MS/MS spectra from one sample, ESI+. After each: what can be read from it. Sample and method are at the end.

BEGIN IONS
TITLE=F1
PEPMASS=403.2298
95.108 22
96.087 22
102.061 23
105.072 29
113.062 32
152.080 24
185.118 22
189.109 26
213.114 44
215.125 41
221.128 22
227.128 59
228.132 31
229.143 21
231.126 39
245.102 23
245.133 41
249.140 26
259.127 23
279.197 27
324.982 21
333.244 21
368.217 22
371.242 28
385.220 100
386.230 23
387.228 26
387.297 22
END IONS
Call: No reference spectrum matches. Formula: undetermined. Precursor loses H2O to 385.220. Small ions: 113.062 C6H9O2+. Elutes at 263 s.

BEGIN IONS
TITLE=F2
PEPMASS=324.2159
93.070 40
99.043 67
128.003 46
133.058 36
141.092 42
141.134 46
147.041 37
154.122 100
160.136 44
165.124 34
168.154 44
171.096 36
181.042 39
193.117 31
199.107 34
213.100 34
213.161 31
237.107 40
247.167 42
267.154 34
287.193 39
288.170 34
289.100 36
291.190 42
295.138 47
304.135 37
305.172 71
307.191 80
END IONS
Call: Tentative composition C18H30NO4+. Some main peaks are unassigned, so the spectrum may be mixed. Elutes at 265 s.

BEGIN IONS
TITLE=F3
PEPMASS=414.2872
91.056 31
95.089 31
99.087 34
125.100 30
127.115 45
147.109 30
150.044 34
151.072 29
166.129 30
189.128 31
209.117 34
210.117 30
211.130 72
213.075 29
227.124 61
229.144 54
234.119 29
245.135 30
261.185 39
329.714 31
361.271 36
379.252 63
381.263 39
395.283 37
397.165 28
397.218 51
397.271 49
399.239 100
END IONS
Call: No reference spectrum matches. Formula: undetermined. Precursor loses H2O + NH3 to 379.252. Elutes at 275 s.

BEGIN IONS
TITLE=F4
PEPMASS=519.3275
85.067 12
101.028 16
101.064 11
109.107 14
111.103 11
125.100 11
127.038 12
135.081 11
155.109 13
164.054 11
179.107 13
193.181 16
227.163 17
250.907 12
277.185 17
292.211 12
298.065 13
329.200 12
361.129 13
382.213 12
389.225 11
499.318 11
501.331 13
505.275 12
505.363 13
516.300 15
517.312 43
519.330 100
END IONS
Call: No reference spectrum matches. Formula: undetermined. Precursor loses HF to 499.318. Small ions: 155.109 C9H15O2+. Elutes at 308 s.

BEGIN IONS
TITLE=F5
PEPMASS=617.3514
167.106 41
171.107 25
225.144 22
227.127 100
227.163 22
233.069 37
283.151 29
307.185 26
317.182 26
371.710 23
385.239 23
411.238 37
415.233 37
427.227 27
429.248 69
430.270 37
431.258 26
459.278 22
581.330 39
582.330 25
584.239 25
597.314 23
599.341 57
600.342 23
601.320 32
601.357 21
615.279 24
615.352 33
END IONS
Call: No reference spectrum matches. Formula: undetermined. Precursor loses H2O to 599.341, 2 H2O to 581.330. Elutes at 309 s.

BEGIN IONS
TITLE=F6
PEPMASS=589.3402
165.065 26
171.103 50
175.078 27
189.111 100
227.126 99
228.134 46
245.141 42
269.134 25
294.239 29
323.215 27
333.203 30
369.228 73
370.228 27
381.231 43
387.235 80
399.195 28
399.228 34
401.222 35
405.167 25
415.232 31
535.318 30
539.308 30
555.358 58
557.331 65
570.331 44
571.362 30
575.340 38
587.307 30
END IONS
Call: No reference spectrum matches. Formula: undetermined. Precursor loses H2S to 555.358. Elutes at 309 s.

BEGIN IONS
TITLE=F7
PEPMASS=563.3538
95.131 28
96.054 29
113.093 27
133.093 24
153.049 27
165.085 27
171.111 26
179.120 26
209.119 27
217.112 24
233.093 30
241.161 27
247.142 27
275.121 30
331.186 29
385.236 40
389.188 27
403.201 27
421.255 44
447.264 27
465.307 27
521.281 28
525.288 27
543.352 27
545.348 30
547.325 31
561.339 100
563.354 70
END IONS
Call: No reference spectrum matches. Formula: undetermined. Precursor loses H2O to 545.348, HF to 543.352. Elutes at 321 s.

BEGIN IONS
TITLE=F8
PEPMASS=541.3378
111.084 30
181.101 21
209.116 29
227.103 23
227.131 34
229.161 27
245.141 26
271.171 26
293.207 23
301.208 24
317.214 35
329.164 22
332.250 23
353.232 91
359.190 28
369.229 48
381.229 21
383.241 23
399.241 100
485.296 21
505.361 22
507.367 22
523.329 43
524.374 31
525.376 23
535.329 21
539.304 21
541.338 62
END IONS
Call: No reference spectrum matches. Formula: undetermined. Precursor loses H2O to 523.329, HCl to 505.361. Elutes at 330 s.

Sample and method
Mass spectrometer: maXis
Method: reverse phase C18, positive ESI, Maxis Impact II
Run type: blank
Title: Lululemon clothes study
Repository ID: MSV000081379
